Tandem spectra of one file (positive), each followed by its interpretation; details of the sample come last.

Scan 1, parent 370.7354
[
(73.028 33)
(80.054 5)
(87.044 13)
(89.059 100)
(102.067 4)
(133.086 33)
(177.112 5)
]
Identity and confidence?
Fragments with one fitting formula: 133.086 C6H13O3+, 89.059 C4H9O2+, 87.044 C4H7O2+, 73.028 C3H5O2+. Commonly read as 133.086 (polyethylene glycol unit), 89.059 (polyethylene glycol unit), though other structures fit. Observed at 659 s.

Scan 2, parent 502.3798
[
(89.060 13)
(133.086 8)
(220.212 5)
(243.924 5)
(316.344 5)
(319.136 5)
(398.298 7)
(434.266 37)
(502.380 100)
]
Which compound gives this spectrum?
Fragments with one fitting formula: 133.086 C6H13O3+, 89.060 C4H9O2+. Commonly read as 133.086 (polyethylene glycol unit), 89.060 (polyethylene glycol unit), though other structures fit. Observed at 669 s.

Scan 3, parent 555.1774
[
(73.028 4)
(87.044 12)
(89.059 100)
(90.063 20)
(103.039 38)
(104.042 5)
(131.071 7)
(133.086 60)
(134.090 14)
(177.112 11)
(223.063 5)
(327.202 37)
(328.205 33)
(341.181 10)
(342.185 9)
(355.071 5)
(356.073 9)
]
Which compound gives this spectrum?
Fragments with one fitting formula: 133.086 C6H13O3+, 131.071 C6H11O3+, 103.039 C4H7O3+, 89.059 C4H9O2+, 87.044 C4H7O2+. Commonly read as 133.086 (polyethylene glycol unit), 89.059 (polyethylene glycol unit), though other structures fit. Observed at 675 s.

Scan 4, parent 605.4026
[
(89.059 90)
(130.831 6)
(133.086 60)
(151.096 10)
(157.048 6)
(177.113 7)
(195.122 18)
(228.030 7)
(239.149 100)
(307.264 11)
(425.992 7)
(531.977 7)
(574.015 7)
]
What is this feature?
Tentatively CCCCCCCCCCCCCCOCCOCCOCCOCCOCCOCCOCCOCCO or a related isomer (C30H62O9, [M+K]+). Class: Organooxygen compounds. Another ion of the same compound would help confirm this. Observed at 681 s.
Peaks:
- 307.264 C20H35O2+
- 239.149 C10H23O6+
- 195.122 C8H19O5+
- 177.113 C8H17O4+
- 157.048 C7H9O4+
- 151.096 C6H15O4+
- 133.086 C6H13O3+
- 89.059 C4H9O2+

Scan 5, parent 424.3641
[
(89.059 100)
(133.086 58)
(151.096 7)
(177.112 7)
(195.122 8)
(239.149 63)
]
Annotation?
[M+NH4]+ of C22H46O6; probably Laureth-5, CCCCCCCCCCCCOCCOCCOCCOCCOCCO or a near isomer. Class: Organooxygen compounds. Observed at 743 s.
Chance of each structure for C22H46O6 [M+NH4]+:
- Laureth-5, CCCCCCCCCCCCOCCOCCOCCOCCOCCO (0.49)
- CCCCCCCCCCC(C)OCCOCCOCCOCCOCCO (0.17)
- CCCCCCCCCC(CC)OCCOCCOCCOCCOCCO (0.09)
- CCCCCCCC(CCCC)OCCOCCOCCOCCOCCO (0.04)
- none of these (0.21)
Peaks:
- 239.149 C10H23O6+
- 195.122 C8H19O5+
- 151.096 C6H15O4+

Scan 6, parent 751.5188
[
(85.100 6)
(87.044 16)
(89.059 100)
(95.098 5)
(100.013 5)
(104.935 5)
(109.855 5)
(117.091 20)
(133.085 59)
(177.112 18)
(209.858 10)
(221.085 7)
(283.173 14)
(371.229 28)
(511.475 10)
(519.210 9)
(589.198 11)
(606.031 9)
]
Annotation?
Ion formula probably C37H76NaO13+. Another ion of the same compound would help confirm this. Observed at 756 s.
Peaks:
- 177.112 C8H17O4+
- 133.085 C6H13O3+
- 117.091 C6H13O2+
- 89.059 C4H9O2+
- 87.044 C4H7O2+
- 85.100 C6H13+

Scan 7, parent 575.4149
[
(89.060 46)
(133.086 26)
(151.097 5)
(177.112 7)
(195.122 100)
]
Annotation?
Likely formula C29H60O9 ([M+Na]+, ion C29H60NaO9+). Another ion of the same compound would help confirm this. Observed at 758 s.
Peaks:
- 195.122 C8H19O5+
- 177.112 C8H17O4+
- 151.097 C6H15O4+
- 133.086 C6H13O3+
- 89.060 C4H9O2+

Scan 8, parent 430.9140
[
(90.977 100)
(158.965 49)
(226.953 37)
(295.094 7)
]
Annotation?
Reads as salt cluster ion (C6H6O12Na7+). Observed at 782 s.

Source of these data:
Species: Amycolatopsis japonicum
Mass spectrometer: Orbitrap ID-X
Preparation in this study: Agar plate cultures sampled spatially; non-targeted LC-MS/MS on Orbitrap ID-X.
Genotype: EDDS gene deletion mutant
Setting: agar plate
Study: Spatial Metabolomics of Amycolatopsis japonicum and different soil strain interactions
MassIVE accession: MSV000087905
